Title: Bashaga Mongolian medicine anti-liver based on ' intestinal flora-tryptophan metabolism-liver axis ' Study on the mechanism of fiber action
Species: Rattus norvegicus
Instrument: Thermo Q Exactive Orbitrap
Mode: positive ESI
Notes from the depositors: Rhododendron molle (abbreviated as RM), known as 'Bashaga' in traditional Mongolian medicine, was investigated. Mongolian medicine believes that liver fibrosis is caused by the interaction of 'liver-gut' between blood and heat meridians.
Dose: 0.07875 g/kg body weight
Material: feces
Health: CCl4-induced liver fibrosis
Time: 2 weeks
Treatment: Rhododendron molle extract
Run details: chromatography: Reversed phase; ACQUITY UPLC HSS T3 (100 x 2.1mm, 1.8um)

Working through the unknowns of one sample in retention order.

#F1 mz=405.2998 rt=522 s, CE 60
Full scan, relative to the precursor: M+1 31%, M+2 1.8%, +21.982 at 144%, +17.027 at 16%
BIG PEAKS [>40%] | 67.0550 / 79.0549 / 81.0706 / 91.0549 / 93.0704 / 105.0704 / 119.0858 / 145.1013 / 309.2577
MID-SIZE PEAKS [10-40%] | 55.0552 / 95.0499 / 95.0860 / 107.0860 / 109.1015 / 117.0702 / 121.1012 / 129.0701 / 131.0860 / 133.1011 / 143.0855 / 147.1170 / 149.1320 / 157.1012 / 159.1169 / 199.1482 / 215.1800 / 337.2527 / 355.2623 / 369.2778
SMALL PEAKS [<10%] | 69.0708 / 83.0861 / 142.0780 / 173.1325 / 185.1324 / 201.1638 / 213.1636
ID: Tentatively methyl (3alpha)-3-hydroxy-12-oxocholan-24-oate, COC(=O)CCC(C)C1CCC2C3CCC4CC(O)CCC4(C)C3CC(=O)C12C or a related isomer (C25H40O4, [M+H]+). Class: Steroids and steroid derivatives.
Annotated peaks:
- 215.1800 = C16H23+ (C9H18O4 lost)
- 201.1638 = C15H21+
- 199.1482 = C15H19+
- 185.1324 = C14H17+
- 173.1325 = C13H17+
- 159.1169 = C12H15+
- 157.1012 = C12H13+
- 147.1170 = C11H15+
- 145.1013 = C11H13+
- 143.0855 = C11H11+
- 133.1011 = C10H13+
- 131.0860 = C10H11+
- 129.0701 = C10H9+
- 121.1012 = C9H13+
- 119.0858 = C9H11+
- 117.0702 = C9H9+
- 109.1015 = C8H13+
- 107.0860 = C8H11+
- 105.0704 = C8H9+
- 95.0860 = C7H11+
- 95.0499 = C6H7O+
- 93.0704 = C7H9+
- 91.0549 = C7H7+
- 83.0861 = C6H11+
- 81.0706 = C6H9+
- 79.0549 = C6H7+
- 69.0708 = C5H9+
- 67.0550 = C5H7+
- 55.0552 = C4H7+
Ranked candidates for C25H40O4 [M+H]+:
- methyl (3alpha)-3-hydroxy-12-oxocholan-24-oate, COC(=O)CCC(C)C1CCC2C3CCC4CC(O)CCC4(C)C3CC(=O)C12C, p=0.18
- none of these, p=0.82

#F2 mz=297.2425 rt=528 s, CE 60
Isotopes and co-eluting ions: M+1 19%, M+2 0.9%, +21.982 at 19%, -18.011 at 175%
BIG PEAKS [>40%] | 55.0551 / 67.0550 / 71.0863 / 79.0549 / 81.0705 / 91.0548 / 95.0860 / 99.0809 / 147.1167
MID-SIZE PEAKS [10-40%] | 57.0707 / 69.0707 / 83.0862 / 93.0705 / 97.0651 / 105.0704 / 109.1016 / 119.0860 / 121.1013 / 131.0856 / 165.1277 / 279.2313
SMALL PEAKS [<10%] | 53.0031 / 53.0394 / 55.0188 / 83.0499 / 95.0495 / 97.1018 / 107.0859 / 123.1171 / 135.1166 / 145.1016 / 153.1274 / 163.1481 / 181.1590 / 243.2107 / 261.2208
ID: Tentatively the lipid FA 18:2;O (C18H32O3, [M+H]+).
Annotated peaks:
- 181.1590 = C12H21O+ (C6H12O2 lost)
- 165.1277 = C11H17O+ (C7H16O2 lost)
- 163.1481 = C12H19+ (C6H14O3 lost)
- 153.1274 = C10H17O+ (C8H16O2 lost)
- 147.1167 = C11H15+ (C7H18O3 lost)
- 145.1016 = C11H13+ (C7H20O3 lost)
- 135.1166 = C10H15+ (C8H18O3 lost)
- 131.0856 = C10H11+ (C8H22O3 lost)
- 123.1171 = C9H15+ (C9H18O3 lost)
- 121.1013 = C9H13+ (C9H20O3 lost)
- 119.0860 = C9H11+ (C9H22O3 lost)
- 109.1016 = C8H13+ (C10H20O3 lost)
- 107.0859 = C8H11+ (C10H22O3 lost)
- 105.0704 = C8H9+ (C10H24O3 lost)
- 99.0809 = C6H11O+ (C12H22O2 lost)
- 97.1018 = C7H13+
- 97.0651 = C6H9O+
- 95.0860 = C7H11+
- 95.0495 = C6H7O+
- 93.0705 = C7H9+
- 91.0548 = C7H7+
- 83.0862 = C6H11+
- 83.0499 = C5H7O+
- 81.0705 = C6H9+
- 79.0549 = C6H7+
- 71.0863 = C5H11+
- 69.0707 = C5H9+
- 67.0550 = C5H7+
- 57.0707 = C4H9+
- 55.0551 = C4H7+
- 55.0188 = C3H3O+
- 53.0394 = C4H5+

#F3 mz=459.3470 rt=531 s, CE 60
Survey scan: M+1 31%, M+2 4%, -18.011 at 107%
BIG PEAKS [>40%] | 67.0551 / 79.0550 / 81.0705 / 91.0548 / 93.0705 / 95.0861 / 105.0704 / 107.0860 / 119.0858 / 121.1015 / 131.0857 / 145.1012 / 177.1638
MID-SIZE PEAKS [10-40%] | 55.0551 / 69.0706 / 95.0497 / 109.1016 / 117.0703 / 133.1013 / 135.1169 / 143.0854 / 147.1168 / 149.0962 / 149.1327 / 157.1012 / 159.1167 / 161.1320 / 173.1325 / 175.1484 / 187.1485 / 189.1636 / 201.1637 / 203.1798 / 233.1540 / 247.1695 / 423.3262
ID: Likely formula C29H46O4 ([M+H]+, ion C29H47O4+). Class: Prenol lipids.
Annotated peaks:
- 247.1695 = C16H23O2+
- 233.1540 = C15H21O2+
- 203.1798 = C15H23+
- 187.1485 = C14H19+
- 177.1638 = C13H21+
- 175.1484 = C13H19+
- 173.1325 = C13H17+
- 159.1167 = C12H15+
- 157.1012 = C12H13+
- 149.1327 = C11H17+
- 149.0962 = C10H13O+
- 147.1168 = C11H15+
- 145.1012 = C11H13+
- 143.0854 = C11H11+
- 135.1169 = C10H15+
- 133.1013 = C10H13+
- 131.0857 = C10H11+
- 121.1015 = C9H13+
- 119.0858 = C9H11+
- 117.0703 = C9H9+
- 109.1016 = C8H13+
- 107.0860 = C8H11+
- 105.0704 = C8H9+
- 95.0861 = C7H11+
- 95.0497 = C6H7O+
- 93.0705 = C7H9+
- 91.0548 = C7H7+
- 81.0705 = C6H9+
- 79.0550 = C6H7+
- 69.0706 = C5H9+
- 67.0551 = C5H7+
- 55.0551 = C4H7+

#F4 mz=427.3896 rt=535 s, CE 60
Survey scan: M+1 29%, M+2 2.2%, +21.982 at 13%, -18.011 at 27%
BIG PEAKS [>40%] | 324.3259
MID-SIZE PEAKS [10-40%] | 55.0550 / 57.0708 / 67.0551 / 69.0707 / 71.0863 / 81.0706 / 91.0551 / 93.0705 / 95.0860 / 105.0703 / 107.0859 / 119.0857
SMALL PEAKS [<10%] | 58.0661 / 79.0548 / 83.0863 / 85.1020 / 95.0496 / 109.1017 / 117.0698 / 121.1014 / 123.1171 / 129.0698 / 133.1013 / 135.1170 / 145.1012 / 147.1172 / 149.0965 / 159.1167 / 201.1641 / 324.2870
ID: Ion formula probably C25H51N2O3+.
Annotated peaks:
- 133.1013 = C10H13+
- 121.1014 = C9H13+
- 119.0857 = C9H11+
- 117.0698 = C9H9+
- 109.1017 = C8H13+
- 107.0859 = C8H11+
- 105.0703 = C8H9+
- 95.0860 = C7H11+
- 93.0705 = C7H9+
- 91.0551 = C7H7+
- 81.0706 = C6H9+
- 79.0548 = C6H7+
- 71.0863 = C5H11+
- 69.0707 = C5H9+
- 67.0551 = C5H7+
- 58.0661 = C3H8N+
- 57.0708 = C4H9+
- 55.0550 = C4H7+
Ranked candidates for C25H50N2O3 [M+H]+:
- carboxymethyl-dimethyl-[3-(octadecanoylamino)propyl]azanium, CCCCCCCCCCCCCCCCCC(=O)NCCC[N+](C)(C)CC(=O)[O-], p=0.16
- none of these, p=0.84

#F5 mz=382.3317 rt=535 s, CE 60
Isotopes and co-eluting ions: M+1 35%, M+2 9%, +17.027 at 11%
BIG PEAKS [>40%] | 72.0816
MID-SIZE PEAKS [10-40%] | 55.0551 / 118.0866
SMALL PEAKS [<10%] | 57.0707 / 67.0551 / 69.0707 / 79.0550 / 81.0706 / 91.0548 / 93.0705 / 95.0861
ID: Probably FA 18:1 amide of valine, C23H43NO3, as [M+H]+.
Annotated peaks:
- 118.0866 = C5H12NO2+
- 81.0706 = C6H9+
- 79.0550 = C6H7+
- 72.0816 = C4H10N+
- 69.0707 = C5H9+
- 67.0551 = C5H7+
- 55.0551 = C4H7+

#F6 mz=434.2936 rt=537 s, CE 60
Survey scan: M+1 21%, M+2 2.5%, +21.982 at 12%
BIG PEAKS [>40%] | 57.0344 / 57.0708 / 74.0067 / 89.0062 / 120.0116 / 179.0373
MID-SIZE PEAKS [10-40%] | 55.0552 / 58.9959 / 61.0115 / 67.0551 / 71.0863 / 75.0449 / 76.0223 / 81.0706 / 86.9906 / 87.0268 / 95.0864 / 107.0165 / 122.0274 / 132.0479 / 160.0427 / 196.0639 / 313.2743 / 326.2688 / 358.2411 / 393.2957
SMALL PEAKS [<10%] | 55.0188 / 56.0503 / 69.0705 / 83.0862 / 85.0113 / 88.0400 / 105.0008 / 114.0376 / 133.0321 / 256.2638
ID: Ion formula probably C22H44NO5S+. Class: Carboxylic acids and derivatives.
Annotated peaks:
- 313.2743 = C19H37O3+ (C3H7NO2S lost)
- 256.2638 = C16H34NO+ (C6H10O4S lost)
- 196.0639 = C6H14NO4S+
- 160.0427 = C6H10NO2S+
- 133.0321 = C5H9O2S+
- 132.0479 = C5H10NOS+
- 122.0274 = C3H8NO2S+
- 120.0116 = C3H6NO2S+
- 114.0376 = C5H8NS+
- 107.0165 = C3H7O2S+
- 105.0008 = C3H5O2S+
- 95.0864 = C7H11+
- 89.0062 = C3H5OS+
- 88.0400 = C3H6NO2+
- 87.0268 = C4H7S+
- 86.9906 = C3H3OS+
- 85.0113 = C4H5S+
- 83.0862 = C6H11+
- 81.0706 = C6H9+
- 76.0223 = C2H6NS+
- 75.0449 = C3H7O2+
- 74.0067 = C2H4NS+
- 71.0863 = C5H11+
- 69.0705 = C5H9+
- 67.0551 = C5H7+
- 61.0115 = C2H5S+
- 58.9959 = C2H3S+
- 57.0708 = C4H9+
- 57.0344 = C3H5O+
- 56.0503 = C3H6N+
- 55.0552 = C4H7+
- 55.0188 = C3H3O+

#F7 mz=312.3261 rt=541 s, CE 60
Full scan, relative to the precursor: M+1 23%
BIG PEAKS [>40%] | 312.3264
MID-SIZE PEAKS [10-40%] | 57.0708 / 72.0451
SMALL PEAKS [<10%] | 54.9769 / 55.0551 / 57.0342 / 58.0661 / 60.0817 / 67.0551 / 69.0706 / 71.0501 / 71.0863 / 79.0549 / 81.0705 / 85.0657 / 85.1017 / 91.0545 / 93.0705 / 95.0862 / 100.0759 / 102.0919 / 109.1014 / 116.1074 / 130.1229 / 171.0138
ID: Likely formula C20H41NO ([M+H]+, ion C20H42NO+). Class: Fatty Acyls.
Annotated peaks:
- 312.3264 = C20H42NO+ (precursor)
- 130.1229 = C7H16NO+ (C13H26 lost)
- 116.1074 = C6H14NO+ (C14H28 lost)
- 109.1014 = C8H13+
- 102.0919 = C5H12NO+
- 100.0759 = C5H10NO+
- 95.0862 = C7H11+
- 93.0705 = C7H9+
- 85.1017 = C6H13+
- 81.0705 = C6H9+
- 79.0549 = C6H7+
- 72.0451 = C3H6NO+
- 71.0863 = C5H11+
- 69.0706 = C5H9+
- 67.0551 = C5H7+
- 60.0817 = C3H10N+
- 58.0661 = C3H8N+
- 57.0708 = C4H9+
- 57.0342 = C3H5O+
- 55.0551 = C4H7+
Ranked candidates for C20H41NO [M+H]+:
- N,N-dimethyloctadecanamide, CCCCCCCCCCCCCCCCCC(=O)N(C)C, p=0.30
- none of these, p=0.70

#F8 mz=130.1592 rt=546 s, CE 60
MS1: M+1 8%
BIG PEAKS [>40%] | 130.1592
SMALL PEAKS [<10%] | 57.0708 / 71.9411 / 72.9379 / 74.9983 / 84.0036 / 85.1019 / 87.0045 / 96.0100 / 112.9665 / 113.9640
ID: Ion formula probably C8H20N+.
Annotated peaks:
- 130.1592 = C8H20N+ (precursor)
- 85.1019 = C6H13+ (C2H7N lost)
- 57.0708 = C4H9+ (C4H11N lost)

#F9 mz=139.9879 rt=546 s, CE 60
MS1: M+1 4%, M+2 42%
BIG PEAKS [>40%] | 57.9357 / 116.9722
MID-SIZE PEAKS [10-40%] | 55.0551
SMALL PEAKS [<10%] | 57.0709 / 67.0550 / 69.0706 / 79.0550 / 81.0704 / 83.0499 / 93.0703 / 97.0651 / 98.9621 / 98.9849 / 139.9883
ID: Likely inorganic or metal-containing ion.

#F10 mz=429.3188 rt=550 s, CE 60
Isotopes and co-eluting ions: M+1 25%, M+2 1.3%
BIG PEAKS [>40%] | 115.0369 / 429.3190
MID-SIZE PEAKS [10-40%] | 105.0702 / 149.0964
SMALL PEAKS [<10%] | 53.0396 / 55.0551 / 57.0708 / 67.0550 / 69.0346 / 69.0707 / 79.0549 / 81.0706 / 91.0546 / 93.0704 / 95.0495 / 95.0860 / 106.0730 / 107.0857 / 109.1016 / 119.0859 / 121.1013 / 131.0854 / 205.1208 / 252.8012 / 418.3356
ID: Likely formula C22H46O6 ([M+Na]+, ion C22H46NaO6+).
Annotated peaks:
- 429.3190 = C22H46NaO6+ (precursor)
- 149.0964 = C10H13O+
- 131.0854 = C10H11+
- 121.1013 = C9H13+
- 119.0859 = C9H11+
- 115.0369 = C3H8NaO3+
- 109.1016 = C8H13+
- 107.0857 = C8H11+
- 105.0702 = C8H9+
- 95.0860 = C7H11+
- 93.0704 = C7H9+
- 91.0546 = C7H7+
- 81.0706 = C6H9+
- 79.0549 = C6H7+
- 69.0707 = C5H9+
- 67.0550 = C5H7+
- 55.0551 = C4H7+

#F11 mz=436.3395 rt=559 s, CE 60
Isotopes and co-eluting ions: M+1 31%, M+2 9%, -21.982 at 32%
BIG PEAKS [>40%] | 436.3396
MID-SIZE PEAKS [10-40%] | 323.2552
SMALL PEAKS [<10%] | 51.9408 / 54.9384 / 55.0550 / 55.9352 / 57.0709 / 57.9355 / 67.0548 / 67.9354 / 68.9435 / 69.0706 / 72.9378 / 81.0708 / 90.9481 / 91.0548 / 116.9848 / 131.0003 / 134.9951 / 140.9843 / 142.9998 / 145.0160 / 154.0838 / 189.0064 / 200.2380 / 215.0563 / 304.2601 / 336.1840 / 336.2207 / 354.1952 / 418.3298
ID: Ion formula probably C24H47NNaO4+.

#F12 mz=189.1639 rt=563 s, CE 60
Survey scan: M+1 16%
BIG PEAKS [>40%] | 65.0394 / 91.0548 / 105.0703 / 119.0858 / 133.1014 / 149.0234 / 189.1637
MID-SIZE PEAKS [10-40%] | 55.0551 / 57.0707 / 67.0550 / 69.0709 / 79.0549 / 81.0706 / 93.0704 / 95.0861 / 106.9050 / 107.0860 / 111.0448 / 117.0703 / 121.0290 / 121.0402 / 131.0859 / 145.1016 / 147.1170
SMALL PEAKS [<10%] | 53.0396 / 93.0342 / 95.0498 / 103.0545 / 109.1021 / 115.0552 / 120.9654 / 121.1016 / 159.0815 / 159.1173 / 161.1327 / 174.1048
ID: The ion is C14H21+.
Annotated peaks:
- 189.1637 = C14H21+ (precursor)
- 161.1327 = C12H17+ (C2H4 lost)
- 159.1173 = C12H15+ (C2H6 lost)
- 147.1170 = C11H15+ (C3H6 lost)
- 145.1016 = C11H13+ (C3H8 lost)
- 133.1014 = C10H13+ (C4H8 lost)
- 131.0859 = C10H11+ (C4H10 lost)
- 121.1016 = C9H13+ (C5H8 lost)
- 119.0858 = C9H11+ (C5H10 lost)
- 117.0703 = C9H9+ (C5H12 lost)
- 109.1021 = C8H13+ (C6H8 lost)
- 107.0860 = C8H11+ (C6H10 lost)
- 105.0703 = C8H9+ (C6H12 lost)
- 95.0861 = C7H11+ (C7H10 lost)
- 93.0704 = C7H9+ (C7H12 lost)
- 91.0548 = C7H7+ (C7H14 lost)
- 81.0706 = C6H9+ (C8H12 lost)
- 79.0549 = C6H7+ (C8H14 lost)
- 69.0709 = C5H9+ (C9H12 lost)
- 67.0550 = C5H7+ (C9H14 lost)
- 65.0394 = C5H5+ (C9H16 lost)
- 57.0707 = C4H9+ (C10H12 lost)
- 55.0551 = C4H7+ (C10H14 lost)

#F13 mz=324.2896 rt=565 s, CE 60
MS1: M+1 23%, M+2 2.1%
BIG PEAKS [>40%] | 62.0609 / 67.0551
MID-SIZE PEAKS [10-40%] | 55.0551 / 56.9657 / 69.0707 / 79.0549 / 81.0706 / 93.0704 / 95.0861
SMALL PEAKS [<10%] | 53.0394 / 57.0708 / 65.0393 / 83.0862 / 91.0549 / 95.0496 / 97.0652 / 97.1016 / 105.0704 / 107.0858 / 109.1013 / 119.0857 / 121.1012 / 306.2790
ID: Tentatively the lipid NAE 18:2 (C20H37NO2, [M+H]+).
Annotated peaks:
- 121.1012 = C9H13+
- 109.1013 = C8H13+
- 107.0858 = C8H11+
- 105.0704 = C8H9+
- 95.0861 = C7H11+
- 93.0704 = C7H9+
- 91.0549 = C7H7+
- 83.0862 = C6H11+
- 81.0706 = C6H9+
- 79.0549 = C6H7+
- 69.0707 = C5H9+
- 67.0551 = C5H7+
- 62.0609 = C2H8NO+
- 57.0708 = C4H9+
- 55.0551 = C4H7+

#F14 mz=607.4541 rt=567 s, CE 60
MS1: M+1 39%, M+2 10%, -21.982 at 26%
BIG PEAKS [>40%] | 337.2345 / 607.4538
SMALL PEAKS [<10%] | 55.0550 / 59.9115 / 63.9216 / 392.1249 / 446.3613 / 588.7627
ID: Ion formula probably C34H64NaO7+. This scan alone may not settle the call.

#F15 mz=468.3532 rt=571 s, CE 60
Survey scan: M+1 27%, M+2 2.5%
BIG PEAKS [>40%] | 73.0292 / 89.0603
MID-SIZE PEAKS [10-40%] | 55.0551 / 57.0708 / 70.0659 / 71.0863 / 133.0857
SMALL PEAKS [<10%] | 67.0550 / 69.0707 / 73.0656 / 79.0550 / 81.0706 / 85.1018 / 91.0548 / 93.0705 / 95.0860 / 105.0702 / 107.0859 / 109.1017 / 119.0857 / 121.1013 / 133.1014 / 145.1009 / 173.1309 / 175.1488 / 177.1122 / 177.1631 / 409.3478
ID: Ion formula probably C23H50NO8+. This spectrum alone may not be enough to confirm it.
Annotated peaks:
- 177.1122 = C8H17O4+
- 133.0857 = C6H13O3+
- 121.1013 = C9H13+
- 119.0857 = C9H11+
- 107.0859 = C8H11+
- 105.0702 = C8H9+
- 95.0860 = C7H11+
- 93.0705 = C7H9+
- 91.0548 = C7H7+
- 89.0603 = C4H9O2+
- 85.1018 = C6H13+
- 81.0706 = C6H9+
- 73.0292 = C3H5O2+
- 71.0863 = C5H11+
- 67.0550 = C5H7+
- 57.0708 = C4H9+
- 55.0551 = C4H7+

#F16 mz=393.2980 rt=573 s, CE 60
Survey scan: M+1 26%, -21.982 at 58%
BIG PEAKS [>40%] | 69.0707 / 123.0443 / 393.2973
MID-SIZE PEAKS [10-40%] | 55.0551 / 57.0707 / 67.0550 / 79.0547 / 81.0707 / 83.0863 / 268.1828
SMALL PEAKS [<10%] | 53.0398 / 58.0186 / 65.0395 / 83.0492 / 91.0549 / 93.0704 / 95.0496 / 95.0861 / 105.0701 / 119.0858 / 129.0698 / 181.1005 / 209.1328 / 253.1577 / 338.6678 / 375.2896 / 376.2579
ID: Tentatively Di(2-ethylhexyl) adipate, CCCCC(CC)COC(=O)CCCCC(=O)OCC(CC)CCCC or a related isomer (C22H42O4, [M+Na]+). This ion alone may not settle the call.
Annotated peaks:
- 393.2973 = C22H42NaO4+ (precursor)
- 129.0698 = C10H9+
- 123.0443 = C7H7O2+
- 119.0858 = C9H11+
- 105.0701 = C8H9+
- 95.0861 = C7H11+
- 95.0496 = C6H7O+
- 93.0704 = C7H9+
- 91.0549 = C7H7+
- 83.0863 = C6H11+
- 81.0707 = C6H9+
- 79.0547 = C6H7+
- 69.0707 = C5H9+
- 67.0550 = C5H7+
- 57.0707 = C4H9+
- 55.0551 = C4H7+
